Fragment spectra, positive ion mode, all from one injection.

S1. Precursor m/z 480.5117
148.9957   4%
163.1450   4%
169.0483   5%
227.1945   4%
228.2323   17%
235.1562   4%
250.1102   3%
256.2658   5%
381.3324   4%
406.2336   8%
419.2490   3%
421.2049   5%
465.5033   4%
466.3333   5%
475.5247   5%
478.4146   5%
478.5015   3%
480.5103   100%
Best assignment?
Tentative composition C32H66NO+. A better scan would help confirm this. RT 9.3 min.

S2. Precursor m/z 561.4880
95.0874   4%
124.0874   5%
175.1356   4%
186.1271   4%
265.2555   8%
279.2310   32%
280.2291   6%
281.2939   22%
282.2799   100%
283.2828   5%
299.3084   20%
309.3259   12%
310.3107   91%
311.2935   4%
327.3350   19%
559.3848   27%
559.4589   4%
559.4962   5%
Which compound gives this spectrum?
Tentative composition C36H65O4+. A better scan would help confirm this. Some main peaks are unassigned, so the spectrum may be mixed. RT 9.0 min.

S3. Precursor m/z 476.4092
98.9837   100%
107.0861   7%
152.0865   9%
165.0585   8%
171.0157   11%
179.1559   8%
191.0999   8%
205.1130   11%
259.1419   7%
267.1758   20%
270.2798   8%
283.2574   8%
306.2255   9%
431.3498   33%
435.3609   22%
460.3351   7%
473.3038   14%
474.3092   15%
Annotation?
Tentative composition C30H54NO3+. Some main peaks are unassigned, so the spectrum may be mixed. RT 9.2 min.

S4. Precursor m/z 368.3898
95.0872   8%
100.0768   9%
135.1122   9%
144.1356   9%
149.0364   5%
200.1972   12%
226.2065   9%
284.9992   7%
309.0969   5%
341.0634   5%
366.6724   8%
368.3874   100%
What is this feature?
Ion formula C24H50NO+; adduct and structure open. A better scan would help confirm this. RT 8.9 min.

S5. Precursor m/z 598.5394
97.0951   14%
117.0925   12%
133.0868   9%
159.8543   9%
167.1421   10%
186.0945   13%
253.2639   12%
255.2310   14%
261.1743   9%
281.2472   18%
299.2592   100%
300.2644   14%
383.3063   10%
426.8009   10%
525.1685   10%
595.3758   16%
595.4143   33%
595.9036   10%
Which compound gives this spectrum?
C36H72NO5+; most likely C36H68O5 as [M+NH4]+. No structure assigned. RT 9.6 min.

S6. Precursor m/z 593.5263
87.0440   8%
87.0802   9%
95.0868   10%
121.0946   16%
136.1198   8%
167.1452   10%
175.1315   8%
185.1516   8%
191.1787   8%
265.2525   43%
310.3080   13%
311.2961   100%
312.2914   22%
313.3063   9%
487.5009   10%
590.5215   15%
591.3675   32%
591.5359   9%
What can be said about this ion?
By mass alone: 87.0440 C4H7O2+. Formula: undetermined. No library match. RT 9.9 min.

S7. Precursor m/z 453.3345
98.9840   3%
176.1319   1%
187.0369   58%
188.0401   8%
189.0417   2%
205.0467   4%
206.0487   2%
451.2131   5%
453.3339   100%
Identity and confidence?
Ion formula C30H45O3+; adduct and structure open. A better scan would help confirm this. RT 9.2 min.

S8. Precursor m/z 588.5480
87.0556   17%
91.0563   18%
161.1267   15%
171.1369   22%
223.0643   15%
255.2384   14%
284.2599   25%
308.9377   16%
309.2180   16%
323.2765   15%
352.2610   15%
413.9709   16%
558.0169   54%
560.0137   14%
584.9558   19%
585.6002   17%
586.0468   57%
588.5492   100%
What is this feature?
By mass alone: 87.0556 C3H7N2O+. Formula: undetermined. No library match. RT 9.1 min.

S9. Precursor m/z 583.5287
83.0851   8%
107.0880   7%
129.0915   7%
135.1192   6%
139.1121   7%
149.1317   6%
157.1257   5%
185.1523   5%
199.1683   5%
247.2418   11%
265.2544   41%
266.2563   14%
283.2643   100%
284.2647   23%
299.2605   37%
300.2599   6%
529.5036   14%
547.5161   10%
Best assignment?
Ion formula C36H71O5+; adduct and structure open. A better scan would help confirm this. RT 9.6 min.

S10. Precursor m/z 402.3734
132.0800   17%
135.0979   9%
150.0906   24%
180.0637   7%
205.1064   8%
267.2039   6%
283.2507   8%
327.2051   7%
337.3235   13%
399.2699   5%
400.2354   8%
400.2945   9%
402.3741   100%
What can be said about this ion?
Tentative composition C27H48NO+. RT 9.1 min.

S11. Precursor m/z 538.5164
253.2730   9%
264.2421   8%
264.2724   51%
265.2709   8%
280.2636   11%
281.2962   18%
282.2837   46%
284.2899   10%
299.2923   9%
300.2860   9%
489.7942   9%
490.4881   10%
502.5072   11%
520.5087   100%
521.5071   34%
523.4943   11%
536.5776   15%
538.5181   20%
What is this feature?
Likely the lipid Cer 34:1;O2 (C34H67NO3, [M+H]+). Some main peaks are unassigned, so the spectrum may be mixed. RT 9.9 min.

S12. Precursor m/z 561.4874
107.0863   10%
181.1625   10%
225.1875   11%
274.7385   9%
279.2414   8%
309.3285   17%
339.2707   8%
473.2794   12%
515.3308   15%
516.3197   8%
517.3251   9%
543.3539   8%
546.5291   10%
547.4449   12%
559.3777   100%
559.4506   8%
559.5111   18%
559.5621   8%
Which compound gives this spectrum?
Tentative composition C36H65O4+. A better scan would help confirm this. RT 9.9 min.

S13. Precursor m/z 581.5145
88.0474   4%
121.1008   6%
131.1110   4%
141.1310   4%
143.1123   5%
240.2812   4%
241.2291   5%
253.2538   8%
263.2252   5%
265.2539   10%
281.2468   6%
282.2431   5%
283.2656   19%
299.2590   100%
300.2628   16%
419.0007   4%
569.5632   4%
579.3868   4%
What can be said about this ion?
Tentative composition C36H69O5+. A better scan would help confirm this. Confidence 0.80. RT 9.5 min.
Peak assignments: m/z 299.2590 C18H35O3+; m/z 281.2468 C18H33O2+; m/z 121.1008 C9H13+

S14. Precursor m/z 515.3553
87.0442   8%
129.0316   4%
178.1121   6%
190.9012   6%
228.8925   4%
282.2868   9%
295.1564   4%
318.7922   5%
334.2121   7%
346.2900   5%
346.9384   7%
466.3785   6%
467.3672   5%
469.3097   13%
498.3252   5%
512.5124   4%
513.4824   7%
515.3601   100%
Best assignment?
Tentative composition C28H51O8+. A better scan would help confirm this. RT 9.9 min.

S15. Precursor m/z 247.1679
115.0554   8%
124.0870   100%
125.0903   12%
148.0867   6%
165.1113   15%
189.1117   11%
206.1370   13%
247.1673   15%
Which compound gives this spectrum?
Ion formula C12H19N6+; adduct and structure open. A better scan would help confirm this. Confidence 0.91. RT 9.7 min.
Peak assignments: m/z 247.1673 precursor; m/z 148.0867 C8H10N3+ (C4H9N3 lost); m/z 124.0870 C6H10N3+

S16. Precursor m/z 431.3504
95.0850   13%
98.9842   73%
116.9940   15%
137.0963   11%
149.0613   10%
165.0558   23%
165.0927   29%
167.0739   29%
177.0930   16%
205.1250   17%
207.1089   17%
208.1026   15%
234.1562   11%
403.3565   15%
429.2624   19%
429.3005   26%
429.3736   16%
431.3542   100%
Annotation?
Tentative composition C28H47O3+. A better scan would help confirm this. Some main peaks are unassigned, so the spectrum may be mixed. RT 9.1 min.

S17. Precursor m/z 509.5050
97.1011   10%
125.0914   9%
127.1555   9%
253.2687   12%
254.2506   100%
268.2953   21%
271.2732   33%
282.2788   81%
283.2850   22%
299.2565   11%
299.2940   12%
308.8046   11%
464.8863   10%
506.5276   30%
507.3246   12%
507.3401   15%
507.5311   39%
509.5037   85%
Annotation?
Tentative composition C32H65N2O2+. A better scan would help confirm this. RT 9.7 min.

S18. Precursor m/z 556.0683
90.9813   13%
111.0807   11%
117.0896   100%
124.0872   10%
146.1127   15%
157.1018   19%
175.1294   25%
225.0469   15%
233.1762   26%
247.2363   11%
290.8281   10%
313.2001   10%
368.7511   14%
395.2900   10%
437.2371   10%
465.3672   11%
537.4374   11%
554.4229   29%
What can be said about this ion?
By mass alone: 157.1018 C12H13+, 111.0807 C7H11O+. Formula: undetermined. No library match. RT 9.0 min.

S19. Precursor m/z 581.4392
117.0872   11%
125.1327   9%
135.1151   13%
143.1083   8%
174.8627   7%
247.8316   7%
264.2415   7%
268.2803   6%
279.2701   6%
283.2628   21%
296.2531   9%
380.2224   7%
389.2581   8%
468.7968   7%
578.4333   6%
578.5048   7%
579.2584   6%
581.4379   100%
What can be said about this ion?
Tentative composition C32H62NaO7+. A better scan would help confirm this. RT 9.3 min.

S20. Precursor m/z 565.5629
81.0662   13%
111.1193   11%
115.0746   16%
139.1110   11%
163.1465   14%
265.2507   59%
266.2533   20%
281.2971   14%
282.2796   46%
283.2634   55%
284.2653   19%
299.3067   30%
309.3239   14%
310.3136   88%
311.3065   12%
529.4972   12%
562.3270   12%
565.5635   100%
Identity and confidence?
Tentative composition C36H73N2O2+. A better scan would help confirm this. Confidence 0.79. RT 8.8 min.
Structure candidates for C36H72N2O2 [M+H]+, most likely first: N-[2-(hexadecanoylamino)ethyl]octadecanamide, CCCCCCCCCCCCCCCCCC(=O)NCCNC(=O)CCCCCCCCCCCCCCC (0.21); N-[4-(hexadecanoylamino)butyl]hexadecanamide, CCCCCCCCCCCCCCCC(=O)NCCCCNC(=O)CCCCCCCCCCCCCCC (0.09); none of these (0.70)
Peak assignments: m/z 565.5635 precursor; m/z 311.3065 C19H39N2O+; m/z 309.3239 C20H41N2+; m/z 299.3067 C18H39N2O+; m/z 283.2634 C18H35O2+; m/z 282.2796 C18H36NO+; m/z 265.2507 C18H33O+; m/z 139.1110 C9H15O+; m/z 115.0746 C6H11O2+

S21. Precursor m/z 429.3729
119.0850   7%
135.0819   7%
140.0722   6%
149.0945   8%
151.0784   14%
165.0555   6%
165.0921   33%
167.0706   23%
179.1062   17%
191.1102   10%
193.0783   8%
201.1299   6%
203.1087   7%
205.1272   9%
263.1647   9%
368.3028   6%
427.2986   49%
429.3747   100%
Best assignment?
Tentative composition C29H49O2+. RT 9.1 min.

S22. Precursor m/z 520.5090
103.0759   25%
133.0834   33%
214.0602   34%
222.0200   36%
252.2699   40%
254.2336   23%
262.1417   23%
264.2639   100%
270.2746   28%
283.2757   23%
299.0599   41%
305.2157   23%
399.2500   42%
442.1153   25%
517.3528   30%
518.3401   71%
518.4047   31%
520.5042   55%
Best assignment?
Tentative composition C34H66NO2+. Some main peaks are unassigned, so the spectrum may be mixed. RT 9.9 min.

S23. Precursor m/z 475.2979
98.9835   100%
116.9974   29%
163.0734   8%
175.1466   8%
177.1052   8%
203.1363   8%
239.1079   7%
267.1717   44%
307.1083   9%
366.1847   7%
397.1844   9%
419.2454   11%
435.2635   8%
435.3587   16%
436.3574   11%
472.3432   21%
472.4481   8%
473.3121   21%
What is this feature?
Tentative composition C28H44O4P+. A better scan would help confirm this. Confidence 0.88. RT 9.1 min.
Structure candidates for C28H43O4P [M+H]+, most likely first: CC(C)(C)CC(C)(C)c1ccc(OP(=O)(O)Oc2ccc(C(C)(C)CC(C)(C)C)cc2)cc1 (0.12); bis(2,4-ditert-butylphenyl) hydrogen phosphate, CC(C)(C)c1ccc(OP(=O)(O)Oc2ccc(C(C)(C)C)cc2C(C)(C)C)c(C(C)(C)C)c1 (0.04); none of these (0.84)
Peak assignments: m/z 435.2635 C25H40O4P+ (C3H4 lost); m/z 307.1083 C16H20O4P+; m/z 267.1717 C12H28O4P+; m/z 98.9835 H4O4P+

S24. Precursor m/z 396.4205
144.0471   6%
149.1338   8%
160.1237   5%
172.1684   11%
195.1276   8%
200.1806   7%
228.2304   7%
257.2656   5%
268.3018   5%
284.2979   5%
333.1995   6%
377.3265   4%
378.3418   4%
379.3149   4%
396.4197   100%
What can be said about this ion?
Tentative composition C26H54NO+. RT 9.4 min.

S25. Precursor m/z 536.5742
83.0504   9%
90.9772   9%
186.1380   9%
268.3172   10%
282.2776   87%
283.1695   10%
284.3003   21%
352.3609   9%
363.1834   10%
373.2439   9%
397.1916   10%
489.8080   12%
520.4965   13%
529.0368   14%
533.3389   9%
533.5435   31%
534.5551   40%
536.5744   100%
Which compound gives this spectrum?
Tentative composition C36H74NO+. A better scan would help confirm this. RT 9.5 min.

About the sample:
Species: Homo sapiens
Mass spectrometer: maXis
Study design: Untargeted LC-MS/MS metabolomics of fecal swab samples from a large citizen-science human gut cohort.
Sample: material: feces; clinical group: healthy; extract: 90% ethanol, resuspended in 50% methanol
Project: AmericanGut3K dataset
Repository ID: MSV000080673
